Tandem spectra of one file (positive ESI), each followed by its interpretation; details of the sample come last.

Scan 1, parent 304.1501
70.0658:35 = C4H8N+; 72.0813:12 = C4H10N+; 74.0607:15 = C3H8NO+; 84.0452:14 = C4H6NO+; 84.0814:39 = C5H10N+; 85.0403:16 = C3H5N2O+; 86.0970:100 = C5H12N+; 87.1003:52;
88.0398:25 = C3H6NO2+; 102.0554:10 = C4H8NO2+; 110.0717:18 = C5H8N3+; 116.0708:13 = C5H10NO2+; 127.0503:15 = C5H7N2O2+; 128.0537:10; 129.1027:11 = C6H13N2O+; 132.1020:30 = C6H14NO2+;
133.1056:23; 143.1174:14 = C7H15N2O+; 145.0603:11 = C5H9N2O3+; 145.0973:18 = C6H13N2O2+; 146.1010:15; 149.1073:42 = C9H13N2+; 150.1112:51; 160.0974:10 = C7H14NO3+;
173.0557:9 = C6H9N2O4+; 173.0914:13 = C7H13N2O3+; 174.0592:10; 174.0973:13; 176.1033:13 = C6H14N3O3+; 180.0406:10; 190.1266:14; 208.0355:12;
224.1106:11; 241.1376:23; 259.0828:13; 259.1746:39
Interpretation: Ion formula probably C12H22N3O6+. (p = 0.60). Elutes at 414 s.
Structure candidates for C12H21N3O6 [M+H]+, most likely first: Asp-Gly-Ile, CCC(C)C(NC(=O)CNC(=O)C(N)CC(=O)O)C(=O)O: 14% | Gly-Asp-Ile, CCC(C)C(NC(=O)C(CC(=O)O)NC(=O)CN)C(=O)O: 9% | Asp-Gly-Leu, CC(C)CC(NC(=O)CNC(=O)C(N)CC(=O)O)C(=O)O: 6% | Gly-Asp-Leu, CC(C)CC(NC(=O)C(CC(=O)O)NC(=O)CN)C(=O)O: 4% | not listed: 67%

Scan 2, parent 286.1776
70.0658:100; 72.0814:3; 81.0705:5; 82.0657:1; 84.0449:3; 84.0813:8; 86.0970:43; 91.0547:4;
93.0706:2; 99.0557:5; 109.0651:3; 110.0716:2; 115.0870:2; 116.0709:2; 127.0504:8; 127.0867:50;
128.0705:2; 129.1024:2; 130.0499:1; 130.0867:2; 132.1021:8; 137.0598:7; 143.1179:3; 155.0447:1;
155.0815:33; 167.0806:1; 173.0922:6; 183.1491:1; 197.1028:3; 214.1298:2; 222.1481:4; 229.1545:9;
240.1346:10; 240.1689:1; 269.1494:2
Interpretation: Low-mass fragments fit 173.0922 C7H13N2O3+, 155.0815 C7H11N2O2+, 137.0598 C8H9O2+, 132.1021 C6H14NO2+, 127.0867 C6H11N2O+, 127.0504 C5H7N2O2+, 86.0970 C5H12N+, 84.0813 C5H10N+. Commonly read as 86.0970 (leucine or isoleucine immonium), though other structures fit. Elutes at 415 s.

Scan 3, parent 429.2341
70.0658:100 = C4H8N+; 71.0690:21; 72.0815:69 = C4H10N+; 73.0847:5; 74.0607:3; 84.0449:8 = C4H6NO+; 84.0814:36 = C5H10N+; 86.0973:15 = C5H12N+;
101.0716:3; 110.0716:12 = C5H8N3+; 116.0708:8 = C5H10NO2+; 118.0866:3; 128.1072:4; 129.1022:19 = C6H13N2O+; 130.0866:8 = C6H12NO2+; 133.0610:13 = C4H9N2O3+;
136.0620:4; 138.0223:7; 144.0819:3; 147.1132:5 = C6H15N2O2+; 148.0607:3; 152.0571:8; 156.0770:4 = C6H10N3O2+; 171.1491:18 = C9H19N2O+;
172.1524:7; 199.1443:15 = C10H19N2O2+; 221.1294:5 = C12H17N2O2+; 231.0975:66 = C9H15N2O5+; 231.1196:4; 232.1009:54 = C16H12N2+•; 232.1288:14 = C9H18N3O4+; 242.0679:4;
268.0173:5; 270.0641:8; 286.0274:15; 298.1093:5
Interpretation: Ion formula probably C19H33N4O7+. (p = 0.60). Elutes at 419 s.

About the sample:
Organism or sample type: Streptomyces cattleya
MS platform: Q Exactive
Genotype: wild type
Medium: R5A
Extract: methanol
Dataset: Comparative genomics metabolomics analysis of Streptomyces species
